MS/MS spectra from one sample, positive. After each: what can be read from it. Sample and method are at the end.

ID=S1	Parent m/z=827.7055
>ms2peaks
479.4076  0.016
481.4257  0.227
493.4302  0.062
495.4406  0.072
507.4405  0.197
509.4559  0.074
521.4559  0.161
523.4684  0.039 = C31H64NaO4+
535.4710  0.120
537.4870  0.048
549.4901  0.056 = C35H65O4+
563.5005  0.159
565.5150  0.014
571.4774  0.020
573.4794  0.015
577.5162  0.066
591.5353  0.041
599.4980  0.052 = C37H68NaO4+
780.5453  0.041
780.7014  0.685 = C50H93NaO4+•
809.7000  0.023
827.7073  1.000 = C51H96NaO6+ (precursor)
$$$$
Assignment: Tentative composition C51H96NaO6+. Confidence 0.59. Elutes at 601 s.

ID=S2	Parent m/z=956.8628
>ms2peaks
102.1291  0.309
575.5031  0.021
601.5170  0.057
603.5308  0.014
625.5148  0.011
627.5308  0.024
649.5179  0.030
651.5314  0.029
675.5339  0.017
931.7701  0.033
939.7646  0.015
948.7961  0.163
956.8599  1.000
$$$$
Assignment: Tentative composition C61H114NO6+. This scan alone may not settle the call. Elutes at 618 s.

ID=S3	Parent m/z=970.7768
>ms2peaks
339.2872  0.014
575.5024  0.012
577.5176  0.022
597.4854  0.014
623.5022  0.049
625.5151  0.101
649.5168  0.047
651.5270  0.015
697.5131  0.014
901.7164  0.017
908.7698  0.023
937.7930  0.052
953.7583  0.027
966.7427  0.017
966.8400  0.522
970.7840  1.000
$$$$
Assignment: Tentative composition C63H104NO6+. This scan alone may not settle the call. Elutes at 610 s.

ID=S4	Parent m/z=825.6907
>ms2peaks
239.2368  0.006 = C16H31O+
519.4371  0.008 = C31H60NaO4+
521.4542  0.073
523.4694  0.130
545.4534  0.005
547.4698  0.138
549.4861  0.049
569.4540  0.006 = C35H62NaO4+
575.5008  0.129
577.5158  0.025
597.4836  0.006 = C37H66NaO4+
603.5309  0.033 = C37H72NaO4+
825.6907  1.000 = C51H94NaO6+ (precursor)
$$$$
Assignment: Tentative composition C51H94NaO6+. Likely class: Glycerolipids. This scan alone may not settle the call. Confidence 0.72. Elutes at 612 s.

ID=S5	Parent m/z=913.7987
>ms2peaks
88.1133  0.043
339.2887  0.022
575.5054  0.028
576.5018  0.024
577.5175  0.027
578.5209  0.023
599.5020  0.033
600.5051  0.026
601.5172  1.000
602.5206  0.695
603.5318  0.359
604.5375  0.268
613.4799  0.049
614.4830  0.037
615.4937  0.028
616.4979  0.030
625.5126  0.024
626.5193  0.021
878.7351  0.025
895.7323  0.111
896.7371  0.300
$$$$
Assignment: Tentative composition C58H106NO6+. The selected precursor is its M+1 isotope peak. Elutes at 593 s.

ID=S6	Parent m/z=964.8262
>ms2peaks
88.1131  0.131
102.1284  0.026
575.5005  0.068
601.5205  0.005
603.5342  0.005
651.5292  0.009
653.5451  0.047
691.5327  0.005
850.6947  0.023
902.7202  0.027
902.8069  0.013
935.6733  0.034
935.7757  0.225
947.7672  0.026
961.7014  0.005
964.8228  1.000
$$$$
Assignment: Low-mass fragments fit 102.1284 C6H16N+, 88.1131 C5H14N+. Elutes at 600 s.

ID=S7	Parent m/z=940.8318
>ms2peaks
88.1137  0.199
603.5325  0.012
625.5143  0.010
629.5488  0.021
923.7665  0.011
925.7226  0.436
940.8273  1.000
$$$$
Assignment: Composition C60H110NO6+; not identified further. This scan alone may not settle the call. Elutes at 608 s.

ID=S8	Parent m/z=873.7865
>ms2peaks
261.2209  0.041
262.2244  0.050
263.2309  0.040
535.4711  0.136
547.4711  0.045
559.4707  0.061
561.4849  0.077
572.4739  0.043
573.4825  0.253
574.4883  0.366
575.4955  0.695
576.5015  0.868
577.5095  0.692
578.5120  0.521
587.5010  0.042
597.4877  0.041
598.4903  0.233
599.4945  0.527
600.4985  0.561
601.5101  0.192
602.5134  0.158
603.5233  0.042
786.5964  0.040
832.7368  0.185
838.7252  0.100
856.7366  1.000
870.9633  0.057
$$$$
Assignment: Tentative composition C56H105O6+. Another ion of the same compound would help confirm this. Elutes at 606 s.

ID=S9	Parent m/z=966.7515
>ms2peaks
293.2249  0.006 = C22H29+
311.2361  0.007 = C22H31O+
596.7739  0.009
597.7770  0.008
603.5312  0.029
605.5474  0.013 = C39H73O4+
606.5518  0.008
612.8906  0.007
616.4963  0.009 = C38H66NO5+
621.4850  0.129 = C41H65O4+
645.4873  0.020 = C43H65O4+
647.4984  0.026
649.5135  0.009
665.5106  0.010 = C43H69O5+
667.5262  0.011 = C43H71O5+
669.4888  0.007 = C45H65O4+
671.5011  0.007 = C45H67O4+
695.5001  0.016 = C47H67O4+
848.6741  0.006
892.7313  0.010
900.7052  0.139 = C58H94NO6+
900.7635  0.140
901.2263  0.026
931.7744  0.024
949.7272  0.021 = C63H97O6+
949.7809  0.045
963.6725  0.009
966.7501  1.000 = C63H100NO6+ (precursor)
$$$$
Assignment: Tentative composition C63H100NO6+. Confidence 0.84. Elutes at 588 s.

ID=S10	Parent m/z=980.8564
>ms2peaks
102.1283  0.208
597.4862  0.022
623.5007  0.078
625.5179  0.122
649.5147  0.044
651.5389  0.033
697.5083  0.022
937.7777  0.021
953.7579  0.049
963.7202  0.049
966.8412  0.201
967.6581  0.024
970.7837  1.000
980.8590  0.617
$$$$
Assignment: Tentative composition C63H114NO6+. This scan alone may not settle the call. Elutes at 611 s.

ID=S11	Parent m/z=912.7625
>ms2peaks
88.1128  0.026
571.4707  0.014
573.4875  0.021
575.5018  0.015
577.5198  0.017
597.4844  0.018
599.4995  0.028
601.5179  0.678 = C39H69O4+
603.5320  0.239 = C39H71O4+
613.4779  0.041
615.4948  0.018
625.5180  0.020
877.7293  0.017
883.7424  0.086 = C56H99O7+
895.7353  0.173 = C57H99O7+
912.7650  1.000 = C57H102NO7+ (precursor)
$$$$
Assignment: Tentative composition C57H102NO7+. Elutes at 592 s.

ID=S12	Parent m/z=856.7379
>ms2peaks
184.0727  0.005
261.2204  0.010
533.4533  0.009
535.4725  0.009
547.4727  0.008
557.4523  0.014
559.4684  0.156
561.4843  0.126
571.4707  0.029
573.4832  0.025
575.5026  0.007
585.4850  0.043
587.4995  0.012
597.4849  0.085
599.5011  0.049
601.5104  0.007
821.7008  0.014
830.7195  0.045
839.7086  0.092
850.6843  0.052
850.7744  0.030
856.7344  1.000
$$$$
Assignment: Composition C54H98NO6+; not identified further. Elutes at 594 s.

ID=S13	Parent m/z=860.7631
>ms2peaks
88.1132  0.054
313.2739  0.027
549.4863  1.000 = C35H65O4+
551.5008  0.050 = C35H67O4+
573.4830  0.028
575.5002  0.095 = C37H67O4+
577.5163  0.121 = C37H69O4+
587.4633  0.034
601.5176  0.025
603.5333  0.022
821.6606  0.715
843.7039  0.195
$$$$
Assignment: Ion C54H102NO6+, likely [M+NH4]+ of C54H98O6; structure open. This scan alone may not settle the call. Confidence 0.86. Elutes at 585 s.

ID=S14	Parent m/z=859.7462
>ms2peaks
59.0629  0.079
263.2361  0.026 = C18H31O+
545.4531  0.093 = C30H61N2O6+
547.4690  0.600 = C30H63N2O6+
549.4851  0.067
562.4891  0.014
571.4688  0.031 = C32H63N2O6+
573.4844  0.228 = C32H65N2O6+
575.5005  0.017
599.5001  0.385
601.5142  0.074 = C34H69N2O6+
758.5634  0.014
809.6983  0.012
827.7088  0.043
842.7108  0.018
859.7460  1.000 = C53H99N2O6+ (precursor)
$$$$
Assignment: Tentative composition C53H99N2O6+. Another ion of the same compound would help confirm this. Confidence 0.85. Elutes at 599 s.

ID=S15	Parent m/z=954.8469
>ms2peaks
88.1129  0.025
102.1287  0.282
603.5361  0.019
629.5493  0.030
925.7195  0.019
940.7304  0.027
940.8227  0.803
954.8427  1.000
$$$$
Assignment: Tentative composition C61H112NO6+. This scan alone may not settle the call. Elutes at 608 s.

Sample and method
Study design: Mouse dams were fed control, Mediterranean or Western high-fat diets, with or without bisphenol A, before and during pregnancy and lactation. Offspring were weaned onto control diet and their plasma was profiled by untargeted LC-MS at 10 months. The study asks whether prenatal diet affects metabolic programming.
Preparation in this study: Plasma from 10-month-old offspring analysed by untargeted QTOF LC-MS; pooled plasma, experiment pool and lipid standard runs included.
Run details: run type: pooled QC
Project: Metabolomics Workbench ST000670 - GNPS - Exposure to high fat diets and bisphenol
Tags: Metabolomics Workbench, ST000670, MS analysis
